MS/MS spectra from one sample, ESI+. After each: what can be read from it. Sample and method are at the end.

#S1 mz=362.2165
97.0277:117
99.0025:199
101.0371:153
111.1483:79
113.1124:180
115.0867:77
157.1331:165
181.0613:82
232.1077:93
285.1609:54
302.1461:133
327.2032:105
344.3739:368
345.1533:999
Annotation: Composition C17H32NO7+; not identified further. This scan alone may not settle the call. It comes off at 10.3 min.

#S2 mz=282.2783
95.0852:74 C7H11+ loss of C11H25NO
97.1008:121 C7H13+ loss of C11H23NO
109.1009:65 C8H13+ loss of C10H23NO
111.1166:89 C8H15+ loss of C10H21NO
114.0911:96 C6H12NO+ loss of C12H24
121.1010:69 C9H13+ loss of C9H23NO
128.1068:76 C7H14NO+ loss of C11H22
135.1167:109 C10H15+ loss of C8H21NO
142.1225:56 C8H16NO+ loss of C10H20
149.1324:100 C11H17+ loss of C7H19NO
163.1481:63
247.2417:315 C18H31+ loss of H2O + NH3
265.2522:276 C18H33O+ loss of NH3
282.2787:999 C18H36NO+ precursor
Annotation: Tentatively the lipid FA 18:1 amide (C18H35NO, [M+H]+). It comes off at 10.1 min.

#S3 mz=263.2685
95.0851:28
104.9920:153
109.1009:35
123.0803:41
123.1166:31
132.1381:999 C7H18NO+ loss of C7H17NO
137.0961:31
203.1063:39
217.1584:41
227.1424:28
245.1162:55
245.1529:96
245.1898:34
245.2261:82
Annotation: Best ion formula, uncertain: C14H35N2O2+. It comes off at 10.0 min.

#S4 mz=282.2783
95.0852:79 C7H11+ loss of C11H25NO
97.1008:124 C7H13+ loss of C11H23NO
109.1009:75 C8H13+ loss of C10H23NO
111.1166:92 C8H15+ loss of C10H21NO
114.0911:100 C6H12NO+ loss of C12H24
121.1010:63 C9H13+ loss of C9H23NO
128.1068:80 C7H14NO+ loss of C11H22
135.1167:111 C10H15+ loss of C8H21NO
142.1225:64 C8H16NO+ loss of C10H20
149.1324:98 C11H17+ loss of C7H19NO
163.1480:64
247.2417:341 C18H31+ loss of H2O + NH3
265.2523:306 C18H33O+ loss of NH3
282.2787:999 C18H36NO+ precursor
Annotation: Tentatively the lipid FA 18:1 amide (C18H35NO, [M+H]+). It comes off at 9.9 min.

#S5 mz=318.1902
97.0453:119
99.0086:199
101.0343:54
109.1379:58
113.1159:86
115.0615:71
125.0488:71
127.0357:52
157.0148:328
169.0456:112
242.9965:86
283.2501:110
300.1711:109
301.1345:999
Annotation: Composition C15H28NO6+; not identified further. This scan alone may not settle the call. Some main peaks are unassigned, so the spectrum may be mixed. It comes off at 10.4 min.

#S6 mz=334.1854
95.0854:297 C7H11+
97.0643:999 C6H9O+
99.0438:674 C5H7O2+
101.0592:491 C5H9O2+
111.0805:266 C7H11O+
113.0597:708 C6H9O2+
115.0748:646 C6H11O2+
123.0802:511 C8H11O+
131.0700:373 C6H11O3+
169.0859:309 C9H13O3+ loss of C6H15NO4
204.0993:212
215.1282:632 C11H19O4+ loss of C4H9NO3
316.1902:279
316.2329:277
Annotation: Likely formula C15H24O7 ([M+NH4]+, ion C15H28NO7+). This scan alone may not settle the call. It comes off at 10.1 min.

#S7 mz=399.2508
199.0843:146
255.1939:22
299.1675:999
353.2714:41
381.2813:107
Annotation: Composition C18H40O7P+; not identified further. This scan alone may not settle the call. Some main peaks are unassigned, so the spectrum may be mixed. It comes off at 10.4 min.

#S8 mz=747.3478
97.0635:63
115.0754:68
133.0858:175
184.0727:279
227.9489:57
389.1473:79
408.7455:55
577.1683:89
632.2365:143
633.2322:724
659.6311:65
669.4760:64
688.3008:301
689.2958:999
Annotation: Low-mass fragments fit 133.0858 C6H13O3+, 115.0754 C6H11O2+. Possible markers: 133.0858 (polyethylene glycol unit). Formula: undetermined. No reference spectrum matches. It comes off at 10.0 min.

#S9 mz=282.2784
95.0852:37 C7H11+ loss of C11H25NO
97.1008:50 C7H13+ loss of C11H23NO
109.1009:33 C8H13+ loss of C10H23NO
111.1166:45 C8H15+ loss of C10H21NO
114.0911:47 C6H12NO+ loss of C12H24
128.1068:42 C7H14NO+ loss of C11H22
135.1167:50 C10H15+ loss of C8H21NO
142.1224:31 C8H16NO+ loss of C10H20
149.1323:46 C11H17+ loss of C7H19NO
156.1381:29 C9H18NO+ loss of C9H18
163.1480:36
247.2417:208 C18H31+ loss of H2O + NH3
265.2522:220 C18H33O+ loss of NH3
282.2787:999 C18H36NO+ precursor
Annotation: Tentatively the lipid FA 18:1 amide (C18H35NO, [M+H]+). It comes off at 10.3 min.

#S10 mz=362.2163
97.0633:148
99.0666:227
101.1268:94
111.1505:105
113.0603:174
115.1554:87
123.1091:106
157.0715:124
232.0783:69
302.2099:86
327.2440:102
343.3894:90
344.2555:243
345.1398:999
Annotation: Composition C17H32NO7+; not identified further. This scan alone may not settle the call. It comes off at 10.2 min.

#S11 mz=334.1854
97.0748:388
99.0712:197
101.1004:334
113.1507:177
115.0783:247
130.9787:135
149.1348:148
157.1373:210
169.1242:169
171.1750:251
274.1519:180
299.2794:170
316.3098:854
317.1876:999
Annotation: Composition C15H28NO7+; not identified further. This scan alone may not settle the call. It comes off at 10.2 min.

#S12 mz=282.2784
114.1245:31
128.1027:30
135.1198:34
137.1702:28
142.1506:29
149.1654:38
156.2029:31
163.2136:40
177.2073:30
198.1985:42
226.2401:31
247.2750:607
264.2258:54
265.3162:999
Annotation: Best ion formula, uncertain: C18H36NO+. Some main peaks are unassigned, so the spectrum may be mixed. It comes off at 10.3 min.

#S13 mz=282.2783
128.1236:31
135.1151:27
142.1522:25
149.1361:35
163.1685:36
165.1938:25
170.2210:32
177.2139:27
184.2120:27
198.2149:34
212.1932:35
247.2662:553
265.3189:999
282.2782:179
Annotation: Best ion formula, uncertain: C18H36NO+. Some main peaks are unassigned, so the spectrum may be mixed. It comes off at 10.0 min.

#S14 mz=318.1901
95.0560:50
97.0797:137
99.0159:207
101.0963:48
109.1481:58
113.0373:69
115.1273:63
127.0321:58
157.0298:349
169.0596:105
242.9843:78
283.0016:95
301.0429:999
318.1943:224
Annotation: Composition C15H28NO6+; not identified further. This scan alone may not settle the call. Some main peaks are unassigned, so the spectrum may be mixed. It comes off at 9.9 min.

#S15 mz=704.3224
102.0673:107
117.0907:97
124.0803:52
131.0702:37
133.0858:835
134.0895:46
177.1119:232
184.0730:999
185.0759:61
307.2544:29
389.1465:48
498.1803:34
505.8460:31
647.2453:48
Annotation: Low-mass fragments fit 133.0858 C6H13O3+, 117.0907 C6H13O2+. Possible markers: 133.0858 (polyethylene glycol unit). Formula: undetermined. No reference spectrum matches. It comes off at 10.0 min.

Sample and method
Species: Homo sapiens
Instrument: LTQ Velos ETD
This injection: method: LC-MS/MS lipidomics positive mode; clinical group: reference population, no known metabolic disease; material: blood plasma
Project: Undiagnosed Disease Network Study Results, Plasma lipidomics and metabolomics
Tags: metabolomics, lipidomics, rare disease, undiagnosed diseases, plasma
